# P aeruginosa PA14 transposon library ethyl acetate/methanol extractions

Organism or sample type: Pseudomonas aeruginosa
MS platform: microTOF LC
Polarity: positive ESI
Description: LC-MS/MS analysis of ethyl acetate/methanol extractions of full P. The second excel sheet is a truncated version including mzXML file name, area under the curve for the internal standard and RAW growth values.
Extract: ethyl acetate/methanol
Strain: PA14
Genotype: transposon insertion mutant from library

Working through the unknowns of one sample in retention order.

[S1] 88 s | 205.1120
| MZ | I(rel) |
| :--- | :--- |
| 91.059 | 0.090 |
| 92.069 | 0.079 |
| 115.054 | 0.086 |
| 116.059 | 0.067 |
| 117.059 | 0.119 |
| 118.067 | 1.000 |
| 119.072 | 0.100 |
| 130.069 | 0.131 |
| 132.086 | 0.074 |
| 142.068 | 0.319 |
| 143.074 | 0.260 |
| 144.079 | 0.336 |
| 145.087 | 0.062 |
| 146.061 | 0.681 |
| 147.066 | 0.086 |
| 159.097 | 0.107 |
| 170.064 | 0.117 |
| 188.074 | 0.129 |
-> Likely calcium adduct ion: CaC6H19N3O2+. Estimated probability 0.71.

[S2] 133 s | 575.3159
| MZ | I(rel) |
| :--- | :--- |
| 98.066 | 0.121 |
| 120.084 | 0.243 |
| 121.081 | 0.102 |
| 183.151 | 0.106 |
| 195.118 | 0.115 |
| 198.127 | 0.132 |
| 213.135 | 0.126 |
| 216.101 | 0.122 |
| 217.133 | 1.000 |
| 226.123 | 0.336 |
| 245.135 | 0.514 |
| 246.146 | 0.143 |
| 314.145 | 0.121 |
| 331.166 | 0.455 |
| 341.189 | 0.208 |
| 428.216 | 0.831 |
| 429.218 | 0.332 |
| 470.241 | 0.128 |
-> Tentative composition C26H44N6NaO7+. Another ion of the same compound would help confirm this. Estimated probability 0.68.
Peak assignments: 183.151 = C10H19N2O+; 226.123 = C15H16NO+

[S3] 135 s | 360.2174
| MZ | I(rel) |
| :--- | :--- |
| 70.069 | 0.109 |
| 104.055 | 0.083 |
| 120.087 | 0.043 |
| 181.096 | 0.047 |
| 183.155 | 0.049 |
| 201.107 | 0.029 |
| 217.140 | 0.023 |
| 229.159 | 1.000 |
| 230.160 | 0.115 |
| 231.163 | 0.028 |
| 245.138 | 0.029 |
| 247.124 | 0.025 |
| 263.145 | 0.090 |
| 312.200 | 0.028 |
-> Tentative composition C21H30NO4+. This scan alone may not settle the call. Estimated probability 0.61.
Peak assignments: 229.159 = C16H21O+; 263.145 = C19H19O+ loss of C2H11NO3
